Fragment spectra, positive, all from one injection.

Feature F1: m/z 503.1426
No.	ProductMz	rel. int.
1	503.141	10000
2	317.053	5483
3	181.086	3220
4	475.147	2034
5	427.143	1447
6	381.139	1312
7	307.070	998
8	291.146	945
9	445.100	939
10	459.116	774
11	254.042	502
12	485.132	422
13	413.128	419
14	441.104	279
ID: C23H27N4O5S2+; most likely C23H26N4O5S2 as [M+H]+. No structure assigned. Eluted at 402 s.
Peaks:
  503.141 = precursor
  485.132 = C23H25N4O4S2+ (H2O lost)
  475.147 = C22H27N4O4S2+ (CO lost)
  459.116 = C21H23N4O4S2+ (C2H4O lost)
  445.100 = C20H21N4O4S2+ (C3H6O lost)
  441.104 = C21H21N4O3S2+ (C2H6O2 lost)
  181.086 = C10H13O3+

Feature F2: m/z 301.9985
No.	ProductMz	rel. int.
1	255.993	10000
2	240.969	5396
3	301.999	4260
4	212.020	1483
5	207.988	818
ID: Likely metal adduct ion. Eluted at 402 s.

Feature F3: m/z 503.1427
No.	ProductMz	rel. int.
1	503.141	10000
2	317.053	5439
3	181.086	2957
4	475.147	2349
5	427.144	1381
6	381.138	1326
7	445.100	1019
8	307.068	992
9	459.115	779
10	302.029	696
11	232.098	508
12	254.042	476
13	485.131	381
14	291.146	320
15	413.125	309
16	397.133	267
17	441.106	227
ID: C23H27N4O5S2+; most likely C23H26N4O5S2 as [M+H]+. No structure assigned. Eluted at 403 s.
Peaks:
  503.141 = precursor
  485.131 = C23H25N4O4S2+ (H2O lost)
  475.147 = C22H27N4O4S2+ (CO lost)
  459.115 = C21H23N4O4S2+ (C2H4O lost)
  445.100 = C20H21N4O4S2+ (C3H6O lost)
  441.106 = C21H21N4O3S2+ (C2H6O2 lost)
  413.125 = C20H21N4O4S+ (C3H6OS lost)
  181.086 = C10H13O3+

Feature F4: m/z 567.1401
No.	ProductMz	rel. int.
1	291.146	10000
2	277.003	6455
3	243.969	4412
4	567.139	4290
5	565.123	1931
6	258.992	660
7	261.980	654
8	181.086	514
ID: Ranked ion formulas (unconfirmed): C25H27O15+ 0.14. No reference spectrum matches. Eluted at 405 s.

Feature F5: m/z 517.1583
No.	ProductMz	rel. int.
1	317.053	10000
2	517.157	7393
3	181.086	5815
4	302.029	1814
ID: Ion formula probably C24H29N4O5S2+. A better scan would help confirm this. Eluted at 406 s.
Peaks:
  517.157 = precursor
  181.086 = C10H13O3+

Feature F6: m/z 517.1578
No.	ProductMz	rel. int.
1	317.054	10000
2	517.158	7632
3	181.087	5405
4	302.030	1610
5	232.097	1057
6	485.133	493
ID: Ion formula probably C24H29N4O5S2+. Eluted at 407 s.
Peaks:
  517.158 = precursor
  485.133 = C23H25N4O4S2+ (CH4O lost)
  302.030 = C15H12NO2S2+
  181.087 = C10H13O3+

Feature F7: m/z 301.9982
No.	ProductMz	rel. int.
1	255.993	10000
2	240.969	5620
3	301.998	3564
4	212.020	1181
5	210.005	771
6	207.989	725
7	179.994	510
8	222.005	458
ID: Likely metal adduct ion. Eluted at 414 s.

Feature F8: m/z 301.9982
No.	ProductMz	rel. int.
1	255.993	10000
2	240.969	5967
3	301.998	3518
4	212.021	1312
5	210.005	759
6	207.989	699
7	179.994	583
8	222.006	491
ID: Likely metal adduct ion. Eluted at 417 s.

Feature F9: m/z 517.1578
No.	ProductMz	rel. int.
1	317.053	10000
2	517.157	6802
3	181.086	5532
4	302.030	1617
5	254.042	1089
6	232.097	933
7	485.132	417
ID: Ion formula probably C24H29N4O5S2+. Eluted at 420 s.
Peaks:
  517.157 = precursor
  485.132 = C23H25N4O4S2+ (CH4O lost)
  181.086 = C10H13O3+

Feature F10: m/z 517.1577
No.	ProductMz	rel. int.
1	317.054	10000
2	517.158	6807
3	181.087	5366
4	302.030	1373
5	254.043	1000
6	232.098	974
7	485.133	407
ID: Ion formula probably C24H29N4O5S2+. Eluted at 423 s.
Peaks:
  517.158 = precursor
  485.133 = C23H25N4O4S2+ (CH4O lost)
  302.030 = C15H12NO2S2+
  181.087 = C10H13O3+

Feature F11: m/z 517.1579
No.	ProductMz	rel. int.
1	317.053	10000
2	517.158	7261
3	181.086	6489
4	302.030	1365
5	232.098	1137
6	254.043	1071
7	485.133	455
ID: Ion formula probably C24H29N4O5S2+. Eluted at 435 s.
Peaks:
  517.158 = precursor
  485.133 = C23H25N4O4S2+ (CH4O lost)
  181.086 = C10H13O3+

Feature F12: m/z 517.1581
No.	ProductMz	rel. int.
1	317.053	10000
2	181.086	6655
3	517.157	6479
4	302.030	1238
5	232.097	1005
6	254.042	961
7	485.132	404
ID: Ion formula probably C24H29N4O5S2+. Eluted at 437 s.
Peaks:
  517.157 = precursor
  485.132 = C23H25N4O4S2+ (CH4O lost)
  232.097 = C13H14NO3+
  181.086 = C10H13O3+

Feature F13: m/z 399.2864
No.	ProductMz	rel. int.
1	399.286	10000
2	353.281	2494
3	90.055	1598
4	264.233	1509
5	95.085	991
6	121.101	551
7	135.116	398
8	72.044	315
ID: C21H39N2O5+; most likely C21H38N2O5 as [M+H]+. No structure assigned. Eluted at 440 s.
Peaks:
  399.286 = precursor
  353.281 = C20H37N2O3+ (CH2O2 lost)
  264.233 = C17H30NO+
  135.116 = C10H15+
  121.101 = C9H13+
  95.085 = C7H11+
  90.055 = C3H8NO2+
  72.044 = C3H6NO+

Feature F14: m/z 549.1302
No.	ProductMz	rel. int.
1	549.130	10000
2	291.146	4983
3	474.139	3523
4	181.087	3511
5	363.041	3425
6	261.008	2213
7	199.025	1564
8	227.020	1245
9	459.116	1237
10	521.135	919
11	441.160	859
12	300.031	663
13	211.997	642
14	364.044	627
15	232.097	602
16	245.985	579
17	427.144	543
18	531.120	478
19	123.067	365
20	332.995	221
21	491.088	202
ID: Ion formula probably C24H29N4O5S3+. Eluted at 446 s.
Peaks:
  549.130 = precursor
  531.120 = C24H27N4O4S3+ (H2O lost)
  521.135 = C23H29N4O4S3+ (CO lost)
  491.088 = C21H23N4O4S3+ (C3H6O lost)
  181.087 = C10H13O3+

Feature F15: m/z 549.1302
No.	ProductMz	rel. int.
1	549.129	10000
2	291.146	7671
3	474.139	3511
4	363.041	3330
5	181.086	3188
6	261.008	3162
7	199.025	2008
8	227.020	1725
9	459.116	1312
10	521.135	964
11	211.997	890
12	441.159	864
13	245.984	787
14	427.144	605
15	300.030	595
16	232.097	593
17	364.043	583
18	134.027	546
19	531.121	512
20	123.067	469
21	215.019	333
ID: Ion formula probably C24H29N4O5S3+. Eluted at 449 s.
Peaks:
  549.129 = precursor
  531.121 = C24H27N4O4S3+ (H2O lost)
  521.135 = C23H29N4O4S3+ (CO lost)
  232.097 = C13H14NO3+
  181.086 = C10H13O3+
  134.027 = C4H8NO2S+

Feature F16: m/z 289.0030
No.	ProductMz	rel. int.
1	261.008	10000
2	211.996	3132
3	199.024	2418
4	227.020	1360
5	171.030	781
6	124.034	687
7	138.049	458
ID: C11H13O3S3+; most likely C11H12O3S3 as [M+H]+. No structure assigned. Eluted at 451 s.
Peaks:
  261.008 = C10H13O2S3+ (CO lost)
  227.020 = C10H11O2S2+ (CH2OS lost)
  199.024 = C9H11OS2+ (C2H2O2S lost)
  171.030 = C8H11S2+
Possible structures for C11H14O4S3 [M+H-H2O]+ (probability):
  CSc1c(O)c(SC)c(SC)c(O)c1CC(=O)O, p=0.11
  other, p=0.89

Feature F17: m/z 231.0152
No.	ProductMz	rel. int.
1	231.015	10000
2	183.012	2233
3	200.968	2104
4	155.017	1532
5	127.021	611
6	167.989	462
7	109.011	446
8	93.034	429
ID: Losses from the precursor: CH4S to 183.012. Ranked ion formulas (unconfirmed): C9H11O3S2+ 0.62; C8H7O8+ 0.13. If right, neutral C9H10O3S2, [M+H]+. If C9H11O3S2+: assigned ions: 200.968 C7H5O3S2+, 155.017 C7H7O2S+, 127.021 C6H7OS+, 109.011 C6H5S+, 93.034 C6H5O+. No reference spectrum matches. Eluted at 479 s.

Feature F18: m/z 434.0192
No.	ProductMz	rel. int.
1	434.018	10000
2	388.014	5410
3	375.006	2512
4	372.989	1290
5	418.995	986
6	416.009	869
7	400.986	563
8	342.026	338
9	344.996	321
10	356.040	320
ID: Losses from the precursor: H2O to 416.009, CH2O2 to 388.014. Ranked ion formulas (unconfirmed): C18H14NO8P2+ 0.12. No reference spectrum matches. Eluted at 504 s.

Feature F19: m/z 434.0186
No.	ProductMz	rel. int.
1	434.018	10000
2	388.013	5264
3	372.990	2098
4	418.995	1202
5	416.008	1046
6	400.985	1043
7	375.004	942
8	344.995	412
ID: Losses from the precursor: H2O to 416.008, CH2O2 to 388.013. Ranked ion formulas (unconfirmed): C14H12NO15+ 0.51; C12H13NNaO15+ 0.35. If C14H12NO15+: peaks explained: 416.008 C14H10NO14+, 388.013 C13H10NO13+, 344.995 C8H9O15+. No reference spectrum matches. Eluted at 518 s.

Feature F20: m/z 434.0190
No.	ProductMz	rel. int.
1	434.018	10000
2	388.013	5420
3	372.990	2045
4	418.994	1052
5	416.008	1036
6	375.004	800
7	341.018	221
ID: Losses from the precursor: H2O to 416.008, CH2O2 to 388.013. Ranked ion formulas (unconfirmed): C14H12NO15+ 0.51; C12H13NNaO15+ 0.29; C20H14Cl2NO6+ 0.10. If C14H12NO15+: fragment formulas: 416.008 C14H10NO14+, 388.013 C13H10NO13+. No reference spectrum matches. Eluted at 520 s.

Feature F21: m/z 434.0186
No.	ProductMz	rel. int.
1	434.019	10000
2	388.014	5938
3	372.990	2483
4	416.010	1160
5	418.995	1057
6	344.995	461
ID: Losses from the precursor: H2O to 416.010, CH2O2 to 388.014. Ranked ion formulas (unconfirmed): C14H12NO15+ 0.44; C12H13NNaO15+ 0.39. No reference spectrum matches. Eluted at 521 s.

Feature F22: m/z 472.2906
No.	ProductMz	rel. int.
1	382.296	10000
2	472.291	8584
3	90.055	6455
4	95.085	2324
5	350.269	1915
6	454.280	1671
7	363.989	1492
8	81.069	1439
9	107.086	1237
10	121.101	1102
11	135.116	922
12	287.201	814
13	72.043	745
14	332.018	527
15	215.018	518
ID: C24H42NO8+; most likely C24H41NO8 as [M+H]+. No structure assigned. A better scan would help confirm this. Eluted at 554 s.
Peaks:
  472.291 = precursor
  454.280 = C24H40NO7+ (H2O lost)
  382.296 = C22H40NO4+ (C2H2O4 lost)
  350.269 = C21H36NO3+
  215.018 = C8H7O7+
  135.116 = C10H15+
  121.101 = C9H13+
  107.086 = C8H11+
  95.085 = C7H11+
  90.055 = C3H8NO2+
  81.069 = C6H9+
  72.043 = C3H6NO+

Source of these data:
Sample origin: Burkholderia cenocepacia
Instrument: impact II
Study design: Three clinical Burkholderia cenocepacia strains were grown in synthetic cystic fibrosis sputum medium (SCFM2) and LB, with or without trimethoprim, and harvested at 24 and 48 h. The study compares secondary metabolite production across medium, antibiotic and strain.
Sample metadata: dose: 30 uM; extract: C18 solid-phase extraction; medium: SCFM2; time: 24 h; strain: J2315
Dataset: Burkholderia trimethoprim SCFM2vsLB
